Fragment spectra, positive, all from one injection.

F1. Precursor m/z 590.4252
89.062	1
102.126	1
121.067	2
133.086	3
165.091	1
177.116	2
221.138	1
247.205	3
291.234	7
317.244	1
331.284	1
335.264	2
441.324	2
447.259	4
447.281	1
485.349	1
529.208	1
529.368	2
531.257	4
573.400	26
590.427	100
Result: [M+NH4]+ of C31H56O9; a weak lead is CCCCCCCCCc1ccc(OCCOCCOCCOCCOCCOCCOCCOCCO)cc1 or something close to it. Class: Phenol ethers. Retention 79 s.
Annotated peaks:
165.091 C10H13O2+
247.205 C17H27O+
291.234 C19H31O2+
441.324 C25H45O6+
447.259 C22H39O9+
573.400 C31H57O9+
590.427 C31H60NO9+ (precursor)
Ranked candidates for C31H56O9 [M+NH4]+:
CCCCCCCCCc1ccc(OCCOCCOCCOCCOCCOCCOCCOCCO)cc1 (0.43)
CCCCCCC(C)(C)c1ccc(OCCOCCOCCOCCOCCOCCOCCOCCO)cc1 (0.11)
CCCCC(CCCC)c1ccc(OCCOCCOCCOCCOCCOCCOCCOCCO)cc1 (0.04)
CCC(C)CCC(CC)c1ccc(OCCOCCOCCOCCOCCOCCOCCOCCO)cc1 (0.04)
none of these (0.38)

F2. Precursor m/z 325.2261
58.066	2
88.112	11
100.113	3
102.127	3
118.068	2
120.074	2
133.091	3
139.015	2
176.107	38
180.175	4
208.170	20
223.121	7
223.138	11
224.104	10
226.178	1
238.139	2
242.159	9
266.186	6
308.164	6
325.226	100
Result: Ion formula probably C21H29N2O+. Retention 75 s.
Annotated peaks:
58.066 C3H8N+
88.112 C5H14N+
100.113 C6H14N+
102.127 C6H16N+
176.107 C11H14NO+
180.175 C12H22N+
208.170 C13H22NO+
325.226 C21H29N2O+ (precursor)

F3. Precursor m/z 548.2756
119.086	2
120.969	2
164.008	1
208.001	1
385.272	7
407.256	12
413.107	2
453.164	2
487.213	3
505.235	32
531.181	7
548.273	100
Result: A weak lead: LPE 22:6, C27H44NO7P, [M+Na]+. Retention 73 s.
Annotated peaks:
119.086 C9H11+
120.969 C2H2O4P+
407.256 C25H36NaO3+
505.235 C25H39NaO7P+
548.273 C27H44NNaO7P+ (precursor)

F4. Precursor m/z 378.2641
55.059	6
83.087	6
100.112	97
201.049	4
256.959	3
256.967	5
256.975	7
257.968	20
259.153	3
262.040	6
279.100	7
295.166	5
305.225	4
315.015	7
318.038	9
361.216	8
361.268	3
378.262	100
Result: Ion formula probably C22H36NO4+. A better scan would help confirm this. Retention 66 s.
Annotated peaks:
83.087 C6H11+
100.112 C6H14N+
378.262 C22H36NO4+ (precursor)

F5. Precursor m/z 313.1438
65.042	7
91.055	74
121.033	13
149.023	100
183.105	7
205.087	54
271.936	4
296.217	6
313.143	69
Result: Likely Benzyl butyl phthalate, CCCCOC(=O)c1ccccc1C(=O)OCc1ccccc1 or a close isomer (C19H20O4, [M+H]+). Class: Benzene and substituted derivatives. Retention 65 s.
Annotated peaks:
91.055 C7H7+
149.023 C8H5O3+
205.087 C12H13O3+
313.143 C19H21O4+ (precursor)
Ranked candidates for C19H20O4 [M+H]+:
Benzyl butyl phthalate, CCCCOC(=O)c1ccccc1C(=O)OCc1ccccc1 (0.45)
none of these (0.55)

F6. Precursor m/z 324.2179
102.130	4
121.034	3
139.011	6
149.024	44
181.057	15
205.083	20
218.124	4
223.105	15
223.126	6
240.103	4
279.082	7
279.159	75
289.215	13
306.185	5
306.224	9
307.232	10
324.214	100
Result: Formula candidates: C18H30NO4+, score 0.10. Retention 66 s.

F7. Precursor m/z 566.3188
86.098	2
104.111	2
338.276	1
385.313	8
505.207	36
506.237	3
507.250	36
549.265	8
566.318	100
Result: Ion formula probably C28H50NNaO7P+. A better scan would help confirm this. Retention 78 s.

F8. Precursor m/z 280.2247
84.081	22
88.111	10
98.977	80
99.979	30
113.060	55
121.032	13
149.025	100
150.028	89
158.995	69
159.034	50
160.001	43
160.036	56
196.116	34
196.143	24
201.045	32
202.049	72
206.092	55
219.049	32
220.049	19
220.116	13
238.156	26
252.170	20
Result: Fragments with one fitting formula: 88.111 C5H14N+, 84.081 C5H10N+. Possible markers: 84.081 (lysine or pipecolate immonium). Retention 77 s.

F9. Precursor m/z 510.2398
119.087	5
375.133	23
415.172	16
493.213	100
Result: Mass differences fit NH3 to 493.213. Formula candidates: C28H36N3O4S+, score 0.44. Retention 68 s.

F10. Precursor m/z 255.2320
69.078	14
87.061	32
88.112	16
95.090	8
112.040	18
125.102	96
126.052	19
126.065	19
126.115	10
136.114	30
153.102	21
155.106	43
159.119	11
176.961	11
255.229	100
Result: Not annotated. Retention 72 s.

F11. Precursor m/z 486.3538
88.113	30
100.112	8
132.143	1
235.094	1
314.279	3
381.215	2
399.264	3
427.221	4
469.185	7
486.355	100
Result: Fragments with one fitting formula: 100.112 C6H14N+, 88.113 C5H14N+. Retention 70 s.

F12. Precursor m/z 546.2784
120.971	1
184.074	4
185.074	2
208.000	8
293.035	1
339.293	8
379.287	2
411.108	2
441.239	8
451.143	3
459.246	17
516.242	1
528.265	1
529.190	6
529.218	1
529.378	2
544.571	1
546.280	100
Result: Likely the lipid LPS 18:1 (C24H46NO9P, [M+Na]+). Retention 71 s.
Annotated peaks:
339.293 C21H39O3+
379.287 C23H39O4+
459.246 C21H41NaO7P+
546.280 C24H46NNaO9P+ (precursor)

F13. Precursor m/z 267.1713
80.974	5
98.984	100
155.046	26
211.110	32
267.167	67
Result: Mass differences fit C4H8 to 211.110. Formula candidates: C12H28O4P+, score 0.33; C14H28KO2+, score 0.08. Retention 67 s.

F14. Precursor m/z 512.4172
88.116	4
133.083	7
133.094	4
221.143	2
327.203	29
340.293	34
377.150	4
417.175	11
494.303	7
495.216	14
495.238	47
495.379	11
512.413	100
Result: Ion formula probably C26H58NO8+. A better scan would help confirm this. Retention 78 s.

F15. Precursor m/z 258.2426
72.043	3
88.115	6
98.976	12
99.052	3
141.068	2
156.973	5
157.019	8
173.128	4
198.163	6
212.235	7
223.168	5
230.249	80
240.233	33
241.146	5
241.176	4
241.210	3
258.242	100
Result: Ion formula probably C15H32NO2+. Retention 75 s.
Annotated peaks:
230.249 C14H32NO+
240.233 C15H30NO+
258.242 C15H32NO2+ (precursor)

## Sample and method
Sample metadata: run type: pooled QC
Data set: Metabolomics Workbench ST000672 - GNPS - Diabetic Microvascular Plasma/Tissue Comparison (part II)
